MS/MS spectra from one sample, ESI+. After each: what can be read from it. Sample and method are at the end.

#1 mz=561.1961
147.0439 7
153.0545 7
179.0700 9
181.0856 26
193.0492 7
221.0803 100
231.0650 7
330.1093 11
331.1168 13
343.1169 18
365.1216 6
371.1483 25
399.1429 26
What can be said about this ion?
Ion formula probably C26H34NaO12+. This scan alone may not settle the call. Confidence 0.54. Eluted at 4.9 min.
Annotated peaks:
  147.0439 C9H7O2+
  153.0545 C8H9O3+
  179.0700 C10H11O3+
  181.0856 C10H13O3+
  193.0492 C10H9O4+
  221.0803 C12H13O4+
  231.0650 C13H11O4+
  399.1429 C20H24NaO7+

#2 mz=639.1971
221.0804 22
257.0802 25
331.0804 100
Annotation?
Ranked ion formulas (unconfirmed): C35H31N2O10+, score 0.11. Eluted at 4.9 min.

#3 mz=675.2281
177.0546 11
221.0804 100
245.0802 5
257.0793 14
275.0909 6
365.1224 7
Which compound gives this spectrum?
Ion formula probably C31H40NaO15+. This scan alone may not settle the call. Confidence 0.70. Eluted at 4.9 min.
Annotated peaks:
  177.0546 C10H9O3+
  221.0804 C12H13O4+
  245.0802 C14H13O4+
  257.0793 C13H14NaO4+
  275.0909 C15H15O5+

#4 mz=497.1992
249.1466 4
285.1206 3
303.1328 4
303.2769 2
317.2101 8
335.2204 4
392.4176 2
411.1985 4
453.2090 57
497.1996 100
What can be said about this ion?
C22H34NaO11+; most likely C22H34O11 as [M+Na]+. No structure assigned. Confidence 0.87. Eluted at 5.0 min.
Annotated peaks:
  249.1466 C13H22NaO3+
  411.1985 C19H32NaO8+ (loss of C3H2O3)
  453.2090 C21H34NaO9+ (loss of CO2)
  497.1996 C22H34NaO11+ precursor

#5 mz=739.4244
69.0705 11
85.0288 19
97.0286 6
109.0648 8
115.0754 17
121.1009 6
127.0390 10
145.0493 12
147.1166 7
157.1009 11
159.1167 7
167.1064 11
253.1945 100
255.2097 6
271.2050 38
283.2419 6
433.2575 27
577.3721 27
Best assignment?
[M+H-H2O]+ of C39H64O14; a weak lead is CC(CCC1(O)OC2CC3C4CC=C5CC(OC6OC(CO)C(O)C(O)C6O)CCC5(C)C4CCC3(C)C2C1C)COC1OC(CO)C(O)C(O)C1O or something close to it. Confidence 0.51. Eluted at 5.0 min.
Possible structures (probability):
  0.13 CC(CCC1(O)OC2CC3C4CC=C5CC(OC6OC(CO)C(O)C(O)C6O)CCC5(C)C4CCC3(C)C2C1C)COC1OC(CO)C(O)C(O)C1O as [M+H-H2O]+
  0.13 Funkioside C, CC1CCC2(OC1)OC1CC3C4CC=C5CC(OC6OC(CO)C(OC7OC(CO)C(O)C(O)C7O)C(O)C6O)CCC5(C)C4CCC3(C)C1C2C as [M+H]+
  0.07 Melongoside F, CC1CCC2(OC1)OC1CC3C4CC=C5CC(OC6OC(CO)C(O)C(O)C6OC6OC(CO)C(O)C(O)C6O)CCC5(C)C4CCC3(C)C1C2C as [M+H]+
  0.04 CC1CCC2(OC1)OC1CC3C4CC=C5CC(OC6OC(CO)C(O)C(OC7OC(CO)C(O)C(O)C7O)C6O)CCC5(C)C4CCC3(C)C1C2C as [M+H]+
  0.63 other
Annotated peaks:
  69.0705 C5H9+
  85.0288 C4H5O2+
  97.0286 C5H5O2+
  109.0648 C7H9O+
  115.0754 C6H11O2+
  121.1009 C9H13+
  127.0390 C6H7O3+
  145.0493 C6H9O4+
  147.1166 C11H15+
  157.1009 C12H13+
  159.1167 C12H15+
  167.1064 C10H15O2+
  253.1945 C19H25+
  255.2097 C19H27+
  271.2050 C19H27O+
  283.2419 C21H31+
  433.2575 C25H37O6+
  577.3721 C33H53O8+

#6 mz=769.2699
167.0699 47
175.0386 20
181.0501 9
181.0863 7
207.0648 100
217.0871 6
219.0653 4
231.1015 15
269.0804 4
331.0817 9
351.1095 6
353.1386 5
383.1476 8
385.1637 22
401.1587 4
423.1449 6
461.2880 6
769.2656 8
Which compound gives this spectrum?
C37H46NaO16+; most likely C37H46O16 as [M+Na]+. No structure assigned. This scan alone may not settle the call. Confidence 0.76. Eluted at 5.1 min.
Annotated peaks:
  167.0699 C9H11O3+
  175.0386 C10H7O3+
  181.0501 C9H9O4+
  181.0863 C10H13O3+
  207.0648 C11H11O4+
  217.0871 C13H13O3+
  219.0653 C12H11O4+
  231.1015 C14H15O3+
  269.0804 C16H13O4+
  331.0817 C17H15O7+
  351.1095 C17H19O8+
  353.1386 C21H21O5+
  423.1449 C24H23O7+
  769.2656 C37H46NaO16+ precursor

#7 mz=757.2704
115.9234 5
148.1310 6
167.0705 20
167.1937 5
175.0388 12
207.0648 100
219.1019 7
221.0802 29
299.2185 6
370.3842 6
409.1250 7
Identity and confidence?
Ion formula probably C38H45O16+. Confidence 0.67. Eluted at 5.1 min.
Annotated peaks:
  167.0705 C9H11O3+
  175.0388 C10H7O3+
  207.0648 C11H11O4+
  219.1019 C13H15O3+
  221.0802 C12H13O4+

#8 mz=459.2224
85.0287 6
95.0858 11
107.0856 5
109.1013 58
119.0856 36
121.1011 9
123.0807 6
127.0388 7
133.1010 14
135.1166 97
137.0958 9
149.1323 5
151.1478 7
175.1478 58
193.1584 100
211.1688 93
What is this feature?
[M+H]+ of C22H34O10; a weak lead is CC1=CC(=O)CC(C)(C)C1CCC(C)OC1OC(COC(=O)CC(=O)O)C(O)C(O)C1O or something close to it. Class: Fatty Acyls. Confidence 0.70. Eluted at 5.1 min.
Possible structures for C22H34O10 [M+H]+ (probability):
  0.70 CC1=CC(=O)CC(C)(C)C1CCC(C)OC1OC(COC(=O)CC(=O)O)C(O)C(O)C1O
  0.30 other
Annotated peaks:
  85.0287 C4H5O2+
  95.0858 C7H11+
  107.0856 C8H11+
  109.1013 C8H13+
  119.0856 C9H11+
  121.1011 C9H13+
  123.0807 C8H11O+
  127.0388 C6H7O3+
  133.1010 C10H13+
  135.1166 C10H15+
  137.0958 C9H13O+
  149.1323 C11H17+
  151.1478 C11H19+
  175.1478 C13H19+
  193.1584 C13H21O+
  211.1688 C13H23O2+

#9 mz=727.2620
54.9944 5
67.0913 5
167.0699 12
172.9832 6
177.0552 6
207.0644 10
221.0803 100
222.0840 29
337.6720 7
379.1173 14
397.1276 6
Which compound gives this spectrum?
The ion is C37H43O15+. This scan alone may not settle the call. Confidence 0.91. Eluted at 5.2 min.
Annotated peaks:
  167.0699 C9H11O3+
  177.0552 C10H9O3+
  207.0644 C11H11O4+
  221.0803 C12H13O4+
  379.1173 C22H19O6+
  397.1276 C22H21O7+

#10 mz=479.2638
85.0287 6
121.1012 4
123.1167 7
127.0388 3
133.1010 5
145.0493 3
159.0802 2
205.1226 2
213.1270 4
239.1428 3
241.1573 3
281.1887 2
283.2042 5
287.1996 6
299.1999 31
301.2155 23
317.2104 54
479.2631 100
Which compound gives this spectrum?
Ion formula probably C26H39O8+. Confidence 0.90. Eluted at 5.2 min.
Annotated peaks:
  85.0287 C4H5O2+
  121.1012 C9H13+
  123.1167 C9H15+
  127.0388 C6H7O3+
  133.1010 C10H13+
  145.0493 C6H9O4+
  159.0802 C11H11O+
  205.1226 C13H17O2+
  213.1270 C15H17O+
  239.1428 C17H19O+
  287.1996 C19H27O2+
  299.1999 C20H27O2+
  301.2155 C20H29O2+
  317.2104 C20H29O3+
  479.2631 C26H39O8+ precursor

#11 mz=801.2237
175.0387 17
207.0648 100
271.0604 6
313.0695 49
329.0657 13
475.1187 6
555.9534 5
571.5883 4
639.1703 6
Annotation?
[M+H]+ of C38H40O19; a weak lead is 6'''-O-Sinapoylsaponarin, COc1cc(C=CC(=O)OCC2OC(Oc3cc4oc(-c5ccc(O)cc5)cc(=O)c4c(O)c3C3OC(CO)C(O)C(O)C3O)C(O)C(O)C2O)cc(OC)c1O or something close to it. Class: Flavonoids. Confidence 0.52. Eluted at 5.2 min.
Possible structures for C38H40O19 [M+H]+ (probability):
  0.10 6'''-O-Sinapoylsaponarin, COc1cc(C=CC(=O)OCC2OC(Oc3cc4oc(-c5ccc(O)cc5)cc(=O)c4c(O)c3C3OC(CO)C(O)C(O)C3O)C(O)C(O)C2O)cc(OC)c1O
  0.07 2''-O-(6-sinapoylglucosyl)isovitexin, COc1cc(C=CC(=O)OCC2OC(OC3C(c4c(O)cc5oc(-c6ccc(O)cc6)cc(=O)c5c4O)OC(CO)C(O)C3O)C(O)C(O)C2O)cc(OC)c1O
  0.83 other
Annotated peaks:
  175.0387 C10H7O3+
  207.0648 C11H11O4+
  271.0604 C15H11O5+
  313.0695 C17H13O6+
  329.0657 C17H13O7+
  639.1703 C32H31O14+

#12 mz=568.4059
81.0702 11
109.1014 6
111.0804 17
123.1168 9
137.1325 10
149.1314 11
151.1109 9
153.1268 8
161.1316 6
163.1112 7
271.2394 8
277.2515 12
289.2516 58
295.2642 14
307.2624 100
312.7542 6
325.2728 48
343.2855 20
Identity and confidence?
By mass alone: 137.1325 C10H17+, 123.1168 C9H15+, 109.1014 C8H13+, 81.0702 C6H9+. Eluted at 5.3 min.

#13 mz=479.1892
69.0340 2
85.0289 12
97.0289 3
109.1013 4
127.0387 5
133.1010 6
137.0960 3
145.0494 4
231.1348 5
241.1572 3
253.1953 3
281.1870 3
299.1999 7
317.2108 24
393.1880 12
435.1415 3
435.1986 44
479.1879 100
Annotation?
Ion formula probably C22H32NaO10+. Confidence 0.56. Eluted at 5.3 min.
Annotated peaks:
  69.0340 C4H5O+
  85.0289 C4H5O2+
  97.0289 C5H5O2+
  109.1013 C8H13+
  127.0387 C6H7O3+
  133.1010 C10H13+
  137.0960 C9H13O+
  145.0494 C6H9O4+
  231.1348 C13H20NaO2+
  241.1572 C15H22NaO+
  253.1953 C19H25+
  281.1870 C18H26NaO+
  317.2108 C20H29O3+
  393.1880 C19H30NaO7+ (loss of C3H2O3)
  435.1986 C21H32NaO8+ (loss of CO2)
  479.1879 C22H32NaO10+ precursor

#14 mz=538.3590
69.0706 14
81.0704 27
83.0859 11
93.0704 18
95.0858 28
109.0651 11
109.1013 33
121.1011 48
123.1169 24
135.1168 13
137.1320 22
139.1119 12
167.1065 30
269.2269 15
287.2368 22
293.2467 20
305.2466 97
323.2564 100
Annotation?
By mass alone: 139.1119 C9H15O+, 137.1320 C10H17+, 135.1168 C10H15+, 123.1169 C9H15+, 121.1011 C9H13+, 109.1013 C8H13+, 109.0651 C7H9O+, 95.0858 C7H11+, 93.0704 C7H9+, 83.0859 C6H11+, 81.0704 C6H9+, 69.0706 C5H9+. Eluted at 5.4 min.

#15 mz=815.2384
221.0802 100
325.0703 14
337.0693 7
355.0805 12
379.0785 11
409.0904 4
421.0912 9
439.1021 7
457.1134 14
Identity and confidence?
[M+H]+ of C39H42O19; a weak lead is Spinosin 6'''-(E)-sinapoyl ester, COc1cc(C=CC(=O)OCC2OC(OC3C(c4c(OC)cc5oc(-c6ccc(O)cc6)cc(=O)c5c4O)OC(CO)C(O)C3O)C(O)C(O)C2O)cc(OC)c1O or something close to it. Class: Flavonoids. Confidence 0.51. Eluted at 5.4 min.
Annotated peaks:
  221.0802 C12H13O4+
  325.0703 C18H13O6+
  337.0693 C19H13O6+
  355.0805 C19H15O7+
  409.0904 C22H17O8+
  421.0912 C23H17O8+
  439.1021 C23H19O9+
  457.1134 C23H21O10+

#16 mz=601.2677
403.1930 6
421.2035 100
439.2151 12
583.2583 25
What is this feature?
Ranked ion formulas (unconfirmed): C32H42ClN2O7+, score 0.14. Neutral losses: H2O to 583.2583, C6H10O5 to 439.2151, C6H12O6 to 421.2035. Eluted at 5.4 min.

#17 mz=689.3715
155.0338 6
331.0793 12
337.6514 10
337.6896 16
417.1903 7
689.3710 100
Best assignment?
Ion formula probably C38H55O11+. What was isolated is the M+2 isotope of that ion. Eluted at 5.4 min.

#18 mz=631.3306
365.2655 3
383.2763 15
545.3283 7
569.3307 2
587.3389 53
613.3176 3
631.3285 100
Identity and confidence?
C29H52NaO13+; most likely C29H52O13 as [M+Na]+. No structure assigned. Confidence 0.83. Eluted at 5.5 min.
Annotated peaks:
  365.2655 C20H38NaO4+
  383.2763 C20H40NaO5+
  545.3283 C26H50NaO10+ (loss of C3H2O3)
  569.3307 C28H50NaO10+ (loss of CH2O3)
  587.3389 C28H52NaO11+ (loss of CO2)
  613.3176 C29H50NaO12+ (loss of H2O)
  631.3285 C29H52NaO13+ precursor

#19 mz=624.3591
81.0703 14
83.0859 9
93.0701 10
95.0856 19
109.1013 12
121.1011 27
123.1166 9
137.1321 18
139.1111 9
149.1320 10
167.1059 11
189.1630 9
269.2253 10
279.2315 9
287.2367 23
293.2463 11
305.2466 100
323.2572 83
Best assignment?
Ranked ion formulas (unconfirmed): C29H54NO13+, score 0.76. Top candidate: [M+NH4]+ of C29H50O13. If C29H54NO13+: peaks explained: 323.2572 C20H35O3+, 305.2466 C20H33O2+, 293.2463 C19H33O2+, 287.2367 C20H31O+, 279.2315 C18H31O2+, 269.2253 C20H29+, 189.1630 C14H21+, 167.1059 C10H15O2+, 149.1320 C11H17+, 139.1111 C9H15O+, 137.1321 C10H17+, 123.1166 C9H15+, 121.1011 C9H13+, 109.1013 C8H13+, 95.0856 C7H11+, 93.0701 C7H9+, 83.0859 C6H11+, 81.0703 C6H9+. Eluted at 5.6 min.

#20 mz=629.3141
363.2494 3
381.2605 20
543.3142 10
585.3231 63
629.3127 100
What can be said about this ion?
Ion formula probably C29H50NaO13+. This scan alone may not settle the call. Confidence 0.72. Eluted at 5.6 min.
Annotated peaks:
  363.2494 C20H36NaO4+
  381.2605 C20H38NaO5+
  543.3142 C26H48NaO10+ (loss of C3H2O3)
  585.3231 C28H50NaO11+ (loss of CO2)
  629.3127 C29H50NaO13+ precursor

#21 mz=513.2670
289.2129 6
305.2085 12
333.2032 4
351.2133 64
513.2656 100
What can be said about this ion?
Ranked ion formulas (unconfirmed): C24H42NaO10+, score 0.48. Neutral losses: C6H10O5 to 351.2133. Eluted at 5.7 min.

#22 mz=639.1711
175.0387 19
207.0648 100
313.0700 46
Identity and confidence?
[M+H]+ of C32H30O14; a weak lead is COc1cc(C=CC(=O)OC2C(c3c(O)cc4oc(-c5ccc(O)cc5)cc(=O)c4c3O)OC(CO)C(O)C2O)cc(OC)c1O or something close to it. Confidence 0.53. Eluted at 5.8 min.
Possible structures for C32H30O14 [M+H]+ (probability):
  0.35 COc1cc(C=CC(=O)OC2C(c3c(O)cc4oc(-c5ccc(O)cc5)cc(=O)c4c3O)OC(CO)C(O)C2O)cc(OC)c1O
  0.04 COc1cc(C=CC(=O)Oc2cc3oc(-c4ccc(O)cc4)cc(=O)c3c(O)c2C2OC(CO)C(O)C(O)C2O)cc(OC)c1O
  0.03 COc1cc(C=CC(=O)OCC2OC(c3c(O)cc4oc(-c5ccc(O)cc5)cc(=O)c4c3O)C(O)C(O)C2O)cc(OC)c1O (in silico)
  0.58 other
Annotated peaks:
  175.0387 C10H7O3+
  207.0648 C11H11O4+
  313.0700 C17H13O6+

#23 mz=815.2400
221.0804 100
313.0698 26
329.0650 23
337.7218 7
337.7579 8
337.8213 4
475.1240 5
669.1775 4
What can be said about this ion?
Ion formula probably C39H43O19+. This scan alone may not settle the call. Confidence 0.79. Eluted at 5.8 min.
Annotated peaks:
  221.0804 C12H13O4+
  313.0698 C17H13O6+
  329.0650 C17H13O7+
  475.1240 C23H23O11+

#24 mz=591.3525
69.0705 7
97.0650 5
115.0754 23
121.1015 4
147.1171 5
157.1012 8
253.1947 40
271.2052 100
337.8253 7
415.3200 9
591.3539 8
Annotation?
C33H51O9+; most likely C33H50O9 as [M+H]+. No structure assigned. Confidence 0.84. Eluted at 6.5 min.
Possible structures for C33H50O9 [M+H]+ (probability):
  0.20 CC1CCC2(OC1)OC1CC3C4CC=C5CC(OC(=O)C(O)C(O)C(O)C(O)C=O)CCC5(C)C4CCC3(C)C1C2C
  0.14 CC1CCC2(OC1)OC1CC3C4CC=C5CC(OC6OC(C(=O)O)C(O)C(O)C6O)CCC5(C)C4CCC3(C)C1C2C (in silico)
  0.66 other
Annotated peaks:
  69.0705 C5H9+
  97.0650 C6H9O+
  115.0754 C6H11O2+
  121.1015 C9H13+
  147.1171 C11H15+
  157.1012 C12H13+
  253.1947 C19H25+
  271.2052 C19H27O+
  415.3200 C27H43O3+
  591.3539 C33H51O9+ precursor

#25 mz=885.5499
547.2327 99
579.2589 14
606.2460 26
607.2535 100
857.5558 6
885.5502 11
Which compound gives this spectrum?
[M+H]+ of C55H72N4O6; a weak lead is Pheophytin-b, C=Cc1c(C)c2cc3nc(c4c5[nH]c(cc6nc(cc1[nH]2)C(C=O)=C6CC)c(C)c5C(=O)C4C(=O)OC)C(CCC(=O)OCC=C(C)CCCC(C)CCCC(C)CCCC(C)C)C3C or something close to it. Class: Tetrapyrroles and derivatives. Confidence 0.67. Eluted at 7.6 min.
Possible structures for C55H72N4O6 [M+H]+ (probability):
  0.67 Pheophytin-b, C=Cc1c(C)c2cc3nc(c4c5[nH]c(cc6nc(cc1[nH]2)C(C=O)=C6CC)c(C)c5C(=O)C4C(=O)OC)C(CCC(=O)OCC=C(C)CCCC(C)CCCC(C)CCCC(C)C)C3C
  0.33 other
Annotated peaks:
  547.2327 C33H31N4O4+
  579.2589 C34H35N4O5+
  606.2460 C35H34N4O6+•
  607.2535 C35H35N4O6+
  857.5558 C54H73N4O5+ (loss of CO)
  885.5502 C55H73N4O6+ precursor

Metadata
Organism or sample type: Phoenix dactylifera
Instrument: Orbitrap Fusion
This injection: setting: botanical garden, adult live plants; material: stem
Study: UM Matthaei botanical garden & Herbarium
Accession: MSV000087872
